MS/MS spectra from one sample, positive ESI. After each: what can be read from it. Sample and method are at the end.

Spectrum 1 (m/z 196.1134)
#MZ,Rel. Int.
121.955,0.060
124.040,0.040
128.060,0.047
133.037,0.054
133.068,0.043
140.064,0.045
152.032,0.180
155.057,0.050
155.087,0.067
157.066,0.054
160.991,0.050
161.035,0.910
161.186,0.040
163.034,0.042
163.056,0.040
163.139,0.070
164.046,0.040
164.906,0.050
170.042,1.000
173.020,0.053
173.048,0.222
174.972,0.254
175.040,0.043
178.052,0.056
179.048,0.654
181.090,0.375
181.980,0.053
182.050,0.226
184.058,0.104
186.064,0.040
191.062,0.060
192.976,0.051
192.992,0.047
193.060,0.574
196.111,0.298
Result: Ion formula probably C14H14N+. Much of the strong signal is not assigned to this ion. tR 351 s.

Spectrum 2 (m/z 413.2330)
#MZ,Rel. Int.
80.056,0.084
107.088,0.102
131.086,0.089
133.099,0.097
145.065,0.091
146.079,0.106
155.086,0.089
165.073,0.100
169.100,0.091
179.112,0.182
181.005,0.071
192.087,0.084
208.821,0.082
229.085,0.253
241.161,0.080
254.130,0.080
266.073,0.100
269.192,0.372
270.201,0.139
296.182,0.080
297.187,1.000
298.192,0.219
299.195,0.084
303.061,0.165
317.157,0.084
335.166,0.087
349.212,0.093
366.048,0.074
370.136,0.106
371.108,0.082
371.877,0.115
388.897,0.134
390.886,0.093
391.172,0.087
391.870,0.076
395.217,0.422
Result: Ion formula probably C25H33O5+. tR 358 s.

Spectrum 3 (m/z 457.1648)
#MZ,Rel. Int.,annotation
115.031,0.035,
131.052,0.045,
147.042,0.025,
148.074,0.025,
175.038,0.334,
187.039,0.042,C11H7O3+
187.074,0.027,
187.114,0.042,C13H15O+
189.056,0.104,C11H9O3+
200.929,0.025,
201.062,0.048,
213.057,0.046,C13H9O3+
214.057,0.048,
215.067,0.039,
215.148,0.032,
224.139,0.029,
227.031,0.039,
228.075,0.026,
228.998,0.031,
229.039,0.029,
229.087,1.000,C14H13O3+
230.085,0.053,
239.041,0.025,
266.117,0.027,
269.115,0.036,
270.125,0.036,
283.134,0.083,C18H19O3+
295.170,0.028,
343.203,0.033,
350.656,0.030,
368.881,0.046,
398.298,0.038,
414.889,0.041,
439.213,0.032,
455.146,0.037,
457.165,0.371,C28H25O6+ precursor
Result: Ion formula probably C28H25O6+. This ion alone may not settle the call. (p = 0.54). tR 359 s.

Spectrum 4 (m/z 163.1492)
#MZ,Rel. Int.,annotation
79.054,0.015,C6H7+
81.070,0.187,C6H9+
82.072,0.008,
94.075,0.011,
95.084,0.026,
105.071,0.010,
107.086,0.313,C8H11+
108.088,0.025,
121.098,0.022,
129.977,0.008,
136.128,0.009,
139.077,0.007,
142.034,0.007,
145.025,0.008,
163.149,1.000,C12H19+ precursor
Result: The ion is C12H19+. This scan alone may not settle the call. (p = 0.92). tR 369 s.
Possible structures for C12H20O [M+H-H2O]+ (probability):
2-ethenyl-1,3,3-trimethylbicyclo[2.2.1]heptan-2-ol, C=CC1(O)C2(C)CCC(C2)C1(C)C (0.07)
3,5-dimethyladamantan-1-ol, CC12CC3CC(C)(C1)CC(O)(C3)C2 (0.03)
1-cyclohex-2-en-1-ylcyclohexan-1-ol, OC1(C2C=CCCC2)CCCCC1 (0.03)
not listed (0.87)

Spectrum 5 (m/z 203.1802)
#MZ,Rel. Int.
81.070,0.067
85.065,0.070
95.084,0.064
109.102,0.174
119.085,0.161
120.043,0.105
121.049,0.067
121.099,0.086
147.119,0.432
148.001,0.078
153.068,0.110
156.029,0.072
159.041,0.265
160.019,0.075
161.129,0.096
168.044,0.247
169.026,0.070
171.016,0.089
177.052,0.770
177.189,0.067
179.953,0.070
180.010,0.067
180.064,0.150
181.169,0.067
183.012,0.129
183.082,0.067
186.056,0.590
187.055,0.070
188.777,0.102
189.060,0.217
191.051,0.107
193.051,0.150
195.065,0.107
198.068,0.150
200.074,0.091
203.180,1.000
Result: The ion is C15H23+. This scan alone may not settle the call. Much of the strong signal is not assigned to this ion. tR 371 s.

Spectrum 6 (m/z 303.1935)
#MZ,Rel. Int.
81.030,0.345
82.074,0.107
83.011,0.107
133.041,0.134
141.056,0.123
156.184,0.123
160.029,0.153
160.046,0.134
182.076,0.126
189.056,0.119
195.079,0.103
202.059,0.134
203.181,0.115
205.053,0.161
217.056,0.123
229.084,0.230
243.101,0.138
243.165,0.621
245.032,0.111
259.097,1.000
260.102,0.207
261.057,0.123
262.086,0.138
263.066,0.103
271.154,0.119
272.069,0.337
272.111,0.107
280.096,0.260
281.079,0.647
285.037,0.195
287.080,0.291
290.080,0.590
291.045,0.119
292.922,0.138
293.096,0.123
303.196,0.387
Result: Ion formula probably C17H28NaO3+. This scan alone may not settle the call. Much of the strong signal is not assigned to this ion. tR 371 s.

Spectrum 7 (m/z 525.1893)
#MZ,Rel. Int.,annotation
191.037,0.022,
196.110,0.051,
227.079,0.023,
229.090,0.025,
236.145,0.031,
265.082,0.337,C15H14NaO3+
266.090,0.043,
267.100,1.000,
268.102,0.141,
273.076,0.024,
280.138,0.064,
281.078,0.313,C15H14NaO4+
282.084,0.073,
282.147,0.069,
299.090,0.069,
331.057,0.021,
410.121,0.021,
424.832,0.022,
451.311,0.022,
474.800,0.024,
523.175,0.083,
Result: Ion formula probably C30H30NaO7+. (p = 0.68). tR 381 s.

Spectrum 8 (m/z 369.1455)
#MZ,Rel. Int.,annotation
95.089,0.021,
120.045,0.922,C7H6NO+
121.049,0.078,
125.840,0.025,
134.067,0.028,
135.044,0.043,C8H7O2+
145.093,0.032,
159.080,0.023,
161.088,0.028,
166.043,0.030,
179.037,0.020,
185.915,0.020,
186.093,0.044,C12H12NO+
187.075,0.032,
204.103,1.000,C12H14NO2+
205.107,0.133,
218.111,0.034,
232.098,0.111,C13H14NO3+
245.042,0.020,
252.089,0.023,
266.065,0.034,
273.081,0.038,
295.119,0.021,
297.074,0.044,
315.089,0.020,
345.071,0.052,
345.209,0.027,
346.070,0.029,
347.089,0.024,
360.111,0.024,
363.067,0.033,
364.086,0.020,
369.145,0.157,C20H21N2O5+ precursor
Result: C20H21N2O5+; most likely C20H20N2O5 as [M+H]+. No structure assigned. (p = 0.75). tR 384 s.

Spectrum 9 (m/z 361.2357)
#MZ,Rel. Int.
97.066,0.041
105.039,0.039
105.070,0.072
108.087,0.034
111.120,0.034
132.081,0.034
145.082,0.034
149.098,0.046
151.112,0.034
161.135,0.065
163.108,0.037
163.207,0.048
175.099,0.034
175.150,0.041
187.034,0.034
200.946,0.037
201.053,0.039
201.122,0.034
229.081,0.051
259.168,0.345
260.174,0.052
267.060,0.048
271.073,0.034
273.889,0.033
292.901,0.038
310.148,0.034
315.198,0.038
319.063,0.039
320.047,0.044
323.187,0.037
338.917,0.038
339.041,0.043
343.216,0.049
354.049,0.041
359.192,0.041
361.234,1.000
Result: Ion formula probably C20H34NaO4+. This scan alone may not settle the call. tR 392 s.

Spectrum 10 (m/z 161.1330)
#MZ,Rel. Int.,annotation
91.054,0.119,C7H7+
93.068,0.150,
94.073,0.047,
95.085,0.025,C7H11+
105.071,0.094,C8H9+
107.086,0.053,C8H11+
119.086,0.213,C9H11+
120.087,0.049,
132.047,0.037,
133.103,0.049,
135.117,0.049,C10H15+
145.106,0.061,
149.015,0.072,
161.133,1.000,C12H17+ precursor
Result: Ion formula probably C12H17+. (p = 0.82). tR 392 s.

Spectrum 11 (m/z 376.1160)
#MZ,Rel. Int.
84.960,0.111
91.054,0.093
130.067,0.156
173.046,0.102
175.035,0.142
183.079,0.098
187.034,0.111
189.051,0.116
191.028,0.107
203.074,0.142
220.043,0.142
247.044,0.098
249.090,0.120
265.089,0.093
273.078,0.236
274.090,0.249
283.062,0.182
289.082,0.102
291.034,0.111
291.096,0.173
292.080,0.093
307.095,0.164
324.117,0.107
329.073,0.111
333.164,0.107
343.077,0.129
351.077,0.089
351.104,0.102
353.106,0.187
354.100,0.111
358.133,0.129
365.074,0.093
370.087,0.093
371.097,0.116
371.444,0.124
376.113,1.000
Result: The ion is C20H19NNaO5+. This ion alone may not settle the call. tR 397 s.

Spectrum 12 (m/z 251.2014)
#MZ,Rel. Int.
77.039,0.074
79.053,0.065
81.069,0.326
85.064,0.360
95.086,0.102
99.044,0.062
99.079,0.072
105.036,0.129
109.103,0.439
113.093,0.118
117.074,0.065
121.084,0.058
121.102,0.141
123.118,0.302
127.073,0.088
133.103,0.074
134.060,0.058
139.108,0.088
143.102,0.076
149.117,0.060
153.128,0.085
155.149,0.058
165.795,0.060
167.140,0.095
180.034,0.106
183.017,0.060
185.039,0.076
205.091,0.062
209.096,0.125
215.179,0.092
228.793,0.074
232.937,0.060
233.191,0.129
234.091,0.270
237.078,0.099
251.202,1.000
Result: Ion formula probably C16H27O2+. tR 408 s.

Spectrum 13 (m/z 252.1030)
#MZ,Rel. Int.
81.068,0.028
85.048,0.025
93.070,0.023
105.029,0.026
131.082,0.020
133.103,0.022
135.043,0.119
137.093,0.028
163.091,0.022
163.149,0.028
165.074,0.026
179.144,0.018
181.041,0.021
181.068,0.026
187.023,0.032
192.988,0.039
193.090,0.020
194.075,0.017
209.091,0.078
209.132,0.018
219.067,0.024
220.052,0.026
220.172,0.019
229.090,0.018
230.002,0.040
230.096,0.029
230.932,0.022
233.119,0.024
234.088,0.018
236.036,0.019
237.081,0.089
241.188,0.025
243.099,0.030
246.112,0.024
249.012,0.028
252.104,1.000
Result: By mass alone: 93.070 C7H9+. Formula: undetermined. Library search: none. tR 410 s.

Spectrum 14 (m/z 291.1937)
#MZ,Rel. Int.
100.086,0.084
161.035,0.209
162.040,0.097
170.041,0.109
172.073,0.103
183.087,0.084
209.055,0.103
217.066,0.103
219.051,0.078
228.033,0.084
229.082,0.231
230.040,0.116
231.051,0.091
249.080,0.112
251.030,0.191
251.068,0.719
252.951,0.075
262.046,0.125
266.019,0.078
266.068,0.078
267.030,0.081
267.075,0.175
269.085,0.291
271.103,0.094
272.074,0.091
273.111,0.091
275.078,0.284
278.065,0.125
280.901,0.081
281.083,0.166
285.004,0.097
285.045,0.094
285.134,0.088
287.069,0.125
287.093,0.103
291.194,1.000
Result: Ion formula probably C16H28NaO3+. This ion alone may not settle the call. Much of the strong signal is not assigned to this ion. tR 410 s.

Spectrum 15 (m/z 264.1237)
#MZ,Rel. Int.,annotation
81.068,0.082,
85.065,0.335,C5H9O+
86.073,0.104,
98.979,0.079,
107.109,0.098,
109.101,0.094,C8H13+
113.061,1.000,C6H9O2+
119.076,0.070,
121.103,0.079,C9H13+
134.061,0.939,C8H8NO+
139.042,0.128,
141.003,0.076,
149.136,0.052,
159.030,0.058,
159.118,0.076,C12H15+
161.135,0.104,
169.022,0.098,
171.042,0.104,
176.124,0.079,
179.145,0.122,
186.027,0.098,
190.062,0.070,
198.988,0.070,
216.962,0.119,
218.069,0.076,
219.112,0.156,
221.956,0.055,
222.940,0.085,
233.026,0.070,
243.088,0.094,
245.119,0.091,
246.948,0.049,
250.113,0.058,
255.128,0.070,
257.015,0.067,
260.195,0.128,
Result: C14H18NO4+; most likely C14H17NO4 as [M+H]+. No structure assigned. (p = 0.83). tR 414 s.

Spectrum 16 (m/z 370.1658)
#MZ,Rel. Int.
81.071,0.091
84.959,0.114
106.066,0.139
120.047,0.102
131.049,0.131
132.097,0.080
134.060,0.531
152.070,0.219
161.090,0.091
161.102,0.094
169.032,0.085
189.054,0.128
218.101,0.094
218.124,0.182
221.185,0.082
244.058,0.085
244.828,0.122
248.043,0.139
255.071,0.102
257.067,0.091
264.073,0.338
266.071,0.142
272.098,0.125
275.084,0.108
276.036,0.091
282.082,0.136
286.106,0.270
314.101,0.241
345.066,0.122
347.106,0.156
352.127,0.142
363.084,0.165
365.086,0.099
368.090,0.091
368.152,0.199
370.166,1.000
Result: Ion formula probably C21H24NO5+. tR 416 s.

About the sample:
Sample origin: Citrus sinensis
Instrument: maXis 4G
Preparation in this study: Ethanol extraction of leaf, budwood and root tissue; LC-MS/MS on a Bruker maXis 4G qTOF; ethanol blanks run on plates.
Sample metadata: strain: Parson Brown scion; disease rating: 3.5; health: Sick; setting: orchard grove; material: Roots; extract: ethanol; genotype: rootstock Sour Orange
Title: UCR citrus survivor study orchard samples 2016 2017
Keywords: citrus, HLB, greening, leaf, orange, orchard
